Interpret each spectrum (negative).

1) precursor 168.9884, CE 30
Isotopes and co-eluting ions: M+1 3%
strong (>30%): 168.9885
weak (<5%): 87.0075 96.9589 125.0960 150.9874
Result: Likely inorganic or metal-containing ion. This scan alone may not settle the call. It comes off at 2.9 min.

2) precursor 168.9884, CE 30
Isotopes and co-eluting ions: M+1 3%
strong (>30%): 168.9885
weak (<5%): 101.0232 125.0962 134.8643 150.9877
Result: Likely inorganic or metal-containing ion. This scan alone may not settle the call. It comes off at 2.5 min.

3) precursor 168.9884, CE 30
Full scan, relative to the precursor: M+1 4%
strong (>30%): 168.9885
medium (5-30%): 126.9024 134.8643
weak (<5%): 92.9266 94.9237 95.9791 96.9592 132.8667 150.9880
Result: Likely inorganic or metal-containing ion. It comes off at 2.1 min.

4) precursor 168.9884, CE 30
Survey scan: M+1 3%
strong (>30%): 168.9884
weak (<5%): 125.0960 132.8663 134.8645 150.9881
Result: Likely inorganic or metal-containing ion. It comes off at 2.4 min.

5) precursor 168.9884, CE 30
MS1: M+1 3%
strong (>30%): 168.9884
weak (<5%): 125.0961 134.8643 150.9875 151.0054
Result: Likely inorganic or metal-containing ion. This scan alone may not settle the call. It comes off at 1.2 min.

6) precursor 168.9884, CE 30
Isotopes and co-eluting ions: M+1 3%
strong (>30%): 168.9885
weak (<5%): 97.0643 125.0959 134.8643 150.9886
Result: Likely inorganic or metal-containing ion. This scan alone may not settle the call. It comes off at 2.7 min.

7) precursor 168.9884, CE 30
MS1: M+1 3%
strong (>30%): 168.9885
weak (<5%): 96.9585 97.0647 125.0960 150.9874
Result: Likely inorganic or metal-containing ion. This scan alone may not settle the call. It comes off at 3.0 min.

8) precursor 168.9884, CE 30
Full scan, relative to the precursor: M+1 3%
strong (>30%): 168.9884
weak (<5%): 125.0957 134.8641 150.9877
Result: Likely inorganic or metal-containing ion. This scan alone may not settle the call. It comes off at 1.9 min.

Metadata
Organism: Homo sapiens
MS platform: Thermo Q Exactive Plus Orbitrap
Treatment: vehicle (DMSO)
Genotype: wild type
Method: HILIC amide, negative mode, 1,2-13C-glucose labelling
Time: end of labelling (14.5 h)
Strain: H441
Material: cell culture medium
Dataset: NRF2 supports non-small cell lung cancer growth independently of CBP/p300-enhanced glutathione synthesis: Using 1,2-13C-glucose to measure PPP Flux in A549 cells (Part 3 of 3)
Repository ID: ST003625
